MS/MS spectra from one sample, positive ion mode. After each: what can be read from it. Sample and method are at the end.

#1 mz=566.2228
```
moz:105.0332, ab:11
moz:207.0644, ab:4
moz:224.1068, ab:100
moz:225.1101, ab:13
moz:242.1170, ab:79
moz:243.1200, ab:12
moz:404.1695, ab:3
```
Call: Likely formula C27H35NO12 ([M+H]+, ion C27H36NO12+). Retention time: 147 s.
Fragment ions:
- 105.0332 C7H5O+
- 207.0644 C11H11O4+
- 224.1068 C15H14NO+
- 242.1170 C15H16NO2+

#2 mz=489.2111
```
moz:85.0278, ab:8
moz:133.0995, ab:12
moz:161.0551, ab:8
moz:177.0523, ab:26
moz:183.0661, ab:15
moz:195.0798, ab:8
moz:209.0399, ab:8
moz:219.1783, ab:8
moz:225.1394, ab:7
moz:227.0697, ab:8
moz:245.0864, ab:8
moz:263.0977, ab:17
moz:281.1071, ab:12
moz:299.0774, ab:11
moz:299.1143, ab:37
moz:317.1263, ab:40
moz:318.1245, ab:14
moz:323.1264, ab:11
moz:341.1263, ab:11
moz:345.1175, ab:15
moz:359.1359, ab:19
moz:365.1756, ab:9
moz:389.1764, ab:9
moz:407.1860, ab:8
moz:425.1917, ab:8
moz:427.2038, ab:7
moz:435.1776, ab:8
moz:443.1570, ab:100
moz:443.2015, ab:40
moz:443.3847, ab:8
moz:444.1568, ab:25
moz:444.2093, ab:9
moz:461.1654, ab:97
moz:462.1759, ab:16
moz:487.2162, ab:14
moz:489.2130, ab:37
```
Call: Composition C26H33O9+; not identified further. This scan alone may not settle the call. Some main peaks are unassigned, so the spectrum may be mixed. Retention time: 141 s.

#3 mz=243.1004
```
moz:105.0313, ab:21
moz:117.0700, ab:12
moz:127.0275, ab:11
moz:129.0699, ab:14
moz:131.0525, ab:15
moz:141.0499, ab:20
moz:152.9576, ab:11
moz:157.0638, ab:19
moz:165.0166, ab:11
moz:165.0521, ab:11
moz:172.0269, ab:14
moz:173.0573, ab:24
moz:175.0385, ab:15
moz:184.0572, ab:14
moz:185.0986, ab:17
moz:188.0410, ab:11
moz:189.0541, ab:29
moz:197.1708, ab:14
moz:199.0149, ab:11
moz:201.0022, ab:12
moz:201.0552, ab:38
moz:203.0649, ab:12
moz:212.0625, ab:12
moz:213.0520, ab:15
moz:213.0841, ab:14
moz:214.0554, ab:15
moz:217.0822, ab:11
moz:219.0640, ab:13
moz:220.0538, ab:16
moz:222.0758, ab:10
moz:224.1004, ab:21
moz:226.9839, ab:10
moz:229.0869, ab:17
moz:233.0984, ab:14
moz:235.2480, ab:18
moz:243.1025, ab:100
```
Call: Composition C15H15O3+; not identified further. This scan alone may not settle the call. Some main peaks are unassigned, so the spectrum may be mixed. Retention time: 147 s.

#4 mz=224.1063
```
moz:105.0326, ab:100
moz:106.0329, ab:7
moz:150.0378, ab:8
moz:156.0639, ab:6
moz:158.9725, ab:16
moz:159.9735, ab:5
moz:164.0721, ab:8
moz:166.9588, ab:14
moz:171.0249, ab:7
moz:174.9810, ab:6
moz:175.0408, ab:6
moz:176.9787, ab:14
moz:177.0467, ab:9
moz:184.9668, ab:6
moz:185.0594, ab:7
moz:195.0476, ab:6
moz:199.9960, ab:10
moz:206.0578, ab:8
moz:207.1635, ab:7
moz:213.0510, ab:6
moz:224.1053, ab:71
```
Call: Composition C15H14NO+; not identified further. This scan alone may not settle the call. Retention time: 148 s.
Fragment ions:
- 105.0326 C7H5O+
- 224.1053 C15H14NO+ precursor

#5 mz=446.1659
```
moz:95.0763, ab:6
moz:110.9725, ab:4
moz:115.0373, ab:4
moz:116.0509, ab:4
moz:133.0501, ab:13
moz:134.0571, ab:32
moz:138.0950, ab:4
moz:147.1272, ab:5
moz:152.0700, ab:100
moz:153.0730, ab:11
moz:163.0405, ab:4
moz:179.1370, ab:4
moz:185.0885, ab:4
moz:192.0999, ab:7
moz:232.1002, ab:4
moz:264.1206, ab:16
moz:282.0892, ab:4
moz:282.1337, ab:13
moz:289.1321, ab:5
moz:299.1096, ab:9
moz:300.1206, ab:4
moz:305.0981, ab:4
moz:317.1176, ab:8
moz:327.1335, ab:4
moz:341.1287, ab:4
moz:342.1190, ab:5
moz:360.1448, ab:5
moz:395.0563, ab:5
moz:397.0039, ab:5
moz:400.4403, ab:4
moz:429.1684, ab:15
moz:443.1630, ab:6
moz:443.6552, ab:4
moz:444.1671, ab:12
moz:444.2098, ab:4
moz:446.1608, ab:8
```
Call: Likely formula C19H27NO11 ([M+H]+, ion C19H28NO11+). Retention time: 143 s.
Fragment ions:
- 133.0501 C5H9O4+
- 152.0700 C8H10NO2+
- 192.0999 C11H14NO2+
- 264.1206 C14H18NO4+
- 282.1337 C14H20NO5+
- 299.1096 C14H19O7+
- 300.1206 C17H18NO4+
- 342.1190 C15H20NO8+
- 446.1608 C19H28NO11+ precursor
Possible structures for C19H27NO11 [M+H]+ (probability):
- Lucuminamide, NC(=O)C(OC1OC(COC2OCC(O)C(O)C2O)C(O)C(O)C1O)c1ccccc1 (0.37)
- none of these (0.63)

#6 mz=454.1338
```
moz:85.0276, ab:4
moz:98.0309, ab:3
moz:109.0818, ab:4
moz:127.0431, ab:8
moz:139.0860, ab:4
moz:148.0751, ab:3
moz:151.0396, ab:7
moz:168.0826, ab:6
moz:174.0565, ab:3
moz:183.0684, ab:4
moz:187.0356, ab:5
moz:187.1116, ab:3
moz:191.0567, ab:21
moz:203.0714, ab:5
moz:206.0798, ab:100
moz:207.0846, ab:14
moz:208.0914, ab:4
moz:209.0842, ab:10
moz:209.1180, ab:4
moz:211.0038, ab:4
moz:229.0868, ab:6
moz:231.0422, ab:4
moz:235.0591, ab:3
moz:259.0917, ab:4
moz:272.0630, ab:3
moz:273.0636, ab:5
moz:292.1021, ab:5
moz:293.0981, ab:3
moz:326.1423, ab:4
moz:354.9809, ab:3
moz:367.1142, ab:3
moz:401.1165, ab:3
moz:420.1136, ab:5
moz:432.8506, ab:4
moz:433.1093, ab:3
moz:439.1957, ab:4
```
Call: Likely formula C20H23NO11 ([M+H]+, ion C20H24NO11+). This scan alone may not settle the call. Retention time: 146 s.
Fragment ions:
- 151.0396 C8H7O3+
- 203.0714 C12H11O3+
- 206.0798 C11H12NO3+
- 209.1180 C12H17O3+
- 229.0868 C14H13O3+
- 292.1021 C11H18NO8+
Possible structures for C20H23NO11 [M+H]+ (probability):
- COc1cc(=O)n(C)c2c(OC3OC(COC(=O)CC(=O)O)C(O)C(O)C3O)cccc12 (in silico) (0.10)
- none of these (0.90)

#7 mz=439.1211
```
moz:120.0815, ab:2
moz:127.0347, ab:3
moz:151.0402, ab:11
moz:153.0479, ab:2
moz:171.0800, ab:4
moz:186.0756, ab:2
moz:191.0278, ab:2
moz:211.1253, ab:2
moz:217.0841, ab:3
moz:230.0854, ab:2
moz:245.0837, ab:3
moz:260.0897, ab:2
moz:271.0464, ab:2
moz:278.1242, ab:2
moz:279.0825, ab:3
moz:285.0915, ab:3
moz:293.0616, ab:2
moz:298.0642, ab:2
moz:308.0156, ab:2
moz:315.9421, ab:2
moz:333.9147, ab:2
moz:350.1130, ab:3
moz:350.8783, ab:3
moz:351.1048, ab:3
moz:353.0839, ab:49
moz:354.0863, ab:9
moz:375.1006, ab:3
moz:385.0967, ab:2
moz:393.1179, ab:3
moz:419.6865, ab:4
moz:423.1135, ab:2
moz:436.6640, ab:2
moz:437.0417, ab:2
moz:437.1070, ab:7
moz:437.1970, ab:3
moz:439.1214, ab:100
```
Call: Likely formula C18H24O11 ([M+Na]+, ion C18H24NaO11+). Likely class: Tannins. This scan alone may not settle the call. Retention time: 145 s.
Fragment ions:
- 171.0800 C12H11O+
- 271.0464 C11H11O8+
- 279.0825 C12H16NaO6+
- 285.0915 C11H18NaO7+
- 293.0616 C12H14NaO7+
- 393.1179 C17H22NaO9+
- 439.1214 C18H24NaO11+ precursor
Possible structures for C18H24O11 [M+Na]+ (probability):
- COc1cc(C(=O)OCC2OC(OC(C)(C)C(=O)O)C(O)C(O)C2O)ccc1O (in silico) (0.17)
- none of these (0.83)

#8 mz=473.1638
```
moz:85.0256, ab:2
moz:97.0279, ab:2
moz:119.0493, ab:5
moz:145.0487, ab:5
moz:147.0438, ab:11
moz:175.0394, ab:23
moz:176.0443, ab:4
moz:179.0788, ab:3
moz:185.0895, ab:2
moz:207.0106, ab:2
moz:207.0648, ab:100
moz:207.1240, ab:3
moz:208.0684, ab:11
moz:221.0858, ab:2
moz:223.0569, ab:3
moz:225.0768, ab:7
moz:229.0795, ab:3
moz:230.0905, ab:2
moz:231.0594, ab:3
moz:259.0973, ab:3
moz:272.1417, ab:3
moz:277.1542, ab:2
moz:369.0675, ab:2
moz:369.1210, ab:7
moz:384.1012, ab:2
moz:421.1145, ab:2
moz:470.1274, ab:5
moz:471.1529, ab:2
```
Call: [M+H]+ of C21H28O12; a weak lead is COc1cc(C=CC(=O)OCC2OC(OC(C)(C)C(=O)O)C(O)C(O)C2O)cc(OC)c1O or something close to it. Likely class: Cinnamic acids and derivatives. Retention time: 146 s.
Fragment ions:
- 119.0493 C8H7O+
- 145.0487 C6H9O4+
- 147.0438 C9H7O2+
- 175.0394 C10H7O3+
- 207.0648 C11H11O4+
- 225.0768 C11H13O5+
Possible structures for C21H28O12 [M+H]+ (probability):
- COc1cc(C=CC(=O)OCC2OC(OC(C)(C)C(=O)O)C(O)C(O)C2O)cc(OC)c1O (0.35)
- COc1cc(C=CC(=O)OC2C(O)C(CO)OC(OC(C)(C)C(=O)O)C2O)cc(OC)c1O (in silico) (0.03)
- none of these (0.62)

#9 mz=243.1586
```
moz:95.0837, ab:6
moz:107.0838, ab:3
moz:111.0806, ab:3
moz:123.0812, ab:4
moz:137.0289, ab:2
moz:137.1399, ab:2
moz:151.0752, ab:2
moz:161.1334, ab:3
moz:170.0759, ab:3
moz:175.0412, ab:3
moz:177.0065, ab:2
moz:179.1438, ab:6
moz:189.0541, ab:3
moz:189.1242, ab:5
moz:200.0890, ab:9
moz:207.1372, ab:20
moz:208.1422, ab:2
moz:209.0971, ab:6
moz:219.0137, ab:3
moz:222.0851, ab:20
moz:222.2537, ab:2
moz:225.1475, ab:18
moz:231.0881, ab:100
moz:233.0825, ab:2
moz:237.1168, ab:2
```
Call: Neutral losses: H2O to 225.1475, 2 H2O to 207.1372. Retention time: 142 s.

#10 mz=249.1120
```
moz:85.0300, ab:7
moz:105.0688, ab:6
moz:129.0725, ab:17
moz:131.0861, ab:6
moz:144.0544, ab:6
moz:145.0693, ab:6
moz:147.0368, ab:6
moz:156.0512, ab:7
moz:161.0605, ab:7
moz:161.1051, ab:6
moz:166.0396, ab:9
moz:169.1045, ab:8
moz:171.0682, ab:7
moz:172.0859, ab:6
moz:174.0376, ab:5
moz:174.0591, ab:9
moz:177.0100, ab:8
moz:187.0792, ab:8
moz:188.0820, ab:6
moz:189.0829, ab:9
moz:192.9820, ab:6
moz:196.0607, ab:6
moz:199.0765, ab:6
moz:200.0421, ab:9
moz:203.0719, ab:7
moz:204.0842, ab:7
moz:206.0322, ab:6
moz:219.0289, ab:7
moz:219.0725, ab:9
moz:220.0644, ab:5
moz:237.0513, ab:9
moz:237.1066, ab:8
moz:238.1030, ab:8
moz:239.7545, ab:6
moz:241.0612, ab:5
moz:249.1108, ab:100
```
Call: Best ion formula, uncertain: C14H17O4+. This scan alone may not settle the call. Retention time: 138 s.

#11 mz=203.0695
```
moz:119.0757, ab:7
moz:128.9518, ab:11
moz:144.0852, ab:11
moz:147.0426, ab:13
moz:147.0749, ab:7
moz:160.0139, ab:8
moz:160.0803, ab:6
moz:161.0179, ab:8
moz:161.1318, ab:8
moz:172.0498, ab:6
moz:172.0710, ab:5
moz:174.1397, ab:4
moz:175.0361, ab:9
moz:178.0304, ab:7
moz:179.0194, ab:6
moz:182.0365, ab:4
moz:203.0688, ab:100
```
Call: Best ion formula, uncertain: C12H11O3+. This scan alone may not settle the call. Retention time: 137 s.

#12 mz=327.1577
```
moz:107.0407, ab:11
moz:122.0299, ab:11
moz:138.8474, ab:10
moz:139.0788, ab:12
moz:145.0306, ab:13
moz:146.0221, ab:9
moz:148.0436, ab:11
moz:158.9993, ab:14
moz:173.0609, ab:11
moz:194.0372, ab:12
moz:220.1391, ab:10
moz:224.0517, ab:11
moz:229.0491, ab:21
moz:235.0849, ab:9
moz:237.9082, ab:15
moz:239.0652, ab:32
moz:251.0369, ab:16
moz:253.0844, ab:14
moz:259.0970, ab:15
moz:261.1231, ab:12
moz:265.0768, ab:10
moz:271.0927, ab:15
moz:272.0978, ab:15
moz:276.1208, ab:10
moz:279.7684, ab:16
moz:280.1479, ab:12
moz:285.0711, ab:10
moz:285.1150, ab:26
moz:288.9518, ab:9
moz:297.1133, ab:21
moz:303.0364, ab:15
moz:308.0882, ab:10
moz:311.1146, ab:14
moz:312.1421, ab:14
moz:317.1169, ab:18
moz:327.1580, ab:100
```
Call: Best ion formula, uncertain: C20H23O4+. Some main peaks are unassigned, so the spectrum may be mixed. Retention time: 135 s.

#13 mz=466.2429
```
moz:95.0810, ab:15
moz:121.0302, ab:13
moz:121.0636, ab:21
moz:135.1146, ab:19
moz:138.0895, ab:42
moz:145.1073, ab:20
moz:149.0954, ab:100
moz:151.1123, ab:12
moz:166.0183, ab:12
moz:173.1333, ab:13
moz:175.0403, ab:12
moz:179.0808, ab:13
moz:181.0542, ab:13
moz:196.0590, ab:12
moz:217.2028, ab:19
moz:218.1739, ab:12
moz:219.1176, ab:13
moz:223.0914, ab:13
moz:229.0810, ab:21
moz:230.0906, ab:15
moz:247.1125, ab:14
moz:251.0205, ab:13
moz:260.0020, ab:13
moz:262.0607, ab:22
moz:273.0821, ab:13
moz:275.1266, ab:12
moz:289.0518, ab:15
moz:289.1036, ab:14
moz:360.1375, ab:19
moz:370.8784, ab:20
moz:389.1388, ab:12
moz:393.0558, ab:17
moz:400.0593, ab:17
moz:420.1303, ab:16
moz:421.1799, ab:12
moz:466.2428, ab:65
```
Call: Composition C24H36NO8+; not identified further. This scan alone may not settle the call. Retention time: 140 s.

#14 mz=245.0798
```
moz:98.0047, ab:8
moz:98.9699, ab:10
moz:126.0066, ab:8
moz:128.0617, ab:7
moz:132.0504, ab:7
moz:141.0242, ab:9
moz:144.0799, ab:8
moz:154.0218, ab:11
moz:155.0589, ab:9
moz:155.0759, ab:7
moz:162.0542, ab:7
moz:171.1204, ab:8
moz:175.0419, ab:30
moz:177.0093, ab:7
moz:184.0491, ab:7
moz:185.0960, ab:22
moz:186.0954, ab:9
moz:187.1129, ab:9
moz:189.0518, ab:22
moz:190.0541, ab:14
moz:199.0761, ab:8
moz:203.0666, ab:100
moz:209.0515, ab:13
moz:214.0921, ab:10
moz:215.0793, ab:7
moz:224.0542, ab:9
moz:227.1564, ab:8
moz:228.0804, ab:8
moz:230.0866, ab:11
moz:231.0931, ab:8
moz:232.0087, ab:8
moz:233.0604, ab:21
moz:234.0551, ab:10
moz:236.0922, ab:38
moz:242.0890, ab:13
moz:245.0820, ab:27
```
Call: Composition C14H13O4+; not identified further. This scan alone may not settle the call. Some main peaks are unassigned, so the spectrum may be mixed. Retention time: 137 s.

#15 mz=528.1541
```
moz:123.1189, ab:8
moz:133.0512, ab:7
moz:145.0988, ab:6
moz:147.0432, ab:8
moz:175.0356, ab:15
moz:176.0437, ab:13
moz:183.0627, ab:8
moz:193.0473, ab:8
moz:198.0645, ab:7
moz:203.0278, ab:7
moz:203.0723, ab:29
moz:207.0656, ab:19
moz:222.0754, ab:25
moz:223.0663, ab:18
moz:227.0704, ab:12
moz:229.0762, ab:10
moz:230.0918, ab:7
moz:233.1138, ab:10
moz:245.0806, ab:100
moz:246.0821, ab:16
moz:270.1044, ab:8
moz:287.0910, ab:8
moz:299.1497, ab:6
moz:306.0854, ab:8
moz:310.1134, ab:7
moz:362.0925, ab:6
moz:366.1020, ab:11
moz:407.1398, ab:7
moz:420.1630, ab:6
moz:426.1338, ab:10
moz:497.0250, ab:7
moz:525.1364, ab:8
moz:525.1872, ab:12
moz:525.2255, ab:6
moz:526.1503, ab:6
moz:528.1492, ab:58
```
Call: Likely formula C23H29NO11S ([M+H]+, ion C23H30NO11S+). This scan alone may not settle the call. Retention time: 135 s.
Fragment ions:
- 147.0432 C9H7O2+
- 203.0723 C9H15O3S+
- 207.0656 C11H11O4+
- 222.0754 C11H12NO4+
- 227.0704 C14H11O3+
- 245.0806 C14H13O4+
- 287.0910 C16H15O5+
- 306.0854 C8H20NO9S+
- 310.1134 C11H20NO9+
- 362.0925 C14H20NO8S+
- 420.1630 C21H26NO8+
- 528.1492 C23H30NO11S+ precursor
Possible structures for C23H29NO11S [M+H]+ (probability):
- CC1(C)Oc2ccc3ccc(=O)oc3c2C(SCC(N)C(=O)O)C1OC1OC(CO)C(O)C(O)C1O (in silico) (0.14)
- none of these (0.86)

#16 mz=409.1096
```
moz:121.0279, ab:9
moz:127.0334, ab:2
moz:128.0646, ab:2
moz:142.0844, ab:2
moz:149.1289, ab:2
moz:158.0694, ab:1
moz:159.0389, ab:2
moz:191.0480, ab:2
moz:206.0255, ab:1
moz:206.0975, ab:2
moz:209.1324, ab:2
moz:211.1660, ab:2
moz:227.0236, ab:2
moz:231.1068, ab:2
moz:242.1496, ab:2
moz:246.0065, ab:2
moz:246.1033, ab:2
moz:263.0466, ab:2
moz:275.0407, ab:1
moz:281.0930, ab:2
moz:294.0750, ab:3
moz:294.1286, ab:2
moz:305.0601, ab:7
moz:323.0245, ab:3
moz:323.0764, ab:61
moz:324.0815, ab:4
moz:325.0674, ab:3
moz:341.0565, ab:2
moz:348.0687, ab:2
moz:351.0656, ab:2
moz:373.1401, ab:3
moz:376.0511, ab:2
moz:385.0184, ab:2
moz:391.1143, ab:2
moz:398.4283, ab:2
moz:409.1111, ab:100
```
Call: Best ion formula, uncertain: C17H22NaO10+. This scan alone may not settle the call. Retention time: 138 s.
Fragment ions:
- 121.0279 C7H5O2+
- 305.0601 C13H14NaO7+
- 323.0764 C15H15O8+
- 409.1111 C17H22NaO10+ precursor

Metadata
Organism or sample type: Citrus sinensis
MS platform: maXis 4G
Preparation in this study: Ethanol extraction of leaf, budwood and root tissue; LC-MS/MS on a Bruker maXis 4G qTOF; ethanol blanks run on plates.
Extract: ethanol
Disease rating: 5
Setting: orchard grove
Health: Sick
Strain: Hamlin scion
Material: Roots
Genotype: rootstock Swingle
Study: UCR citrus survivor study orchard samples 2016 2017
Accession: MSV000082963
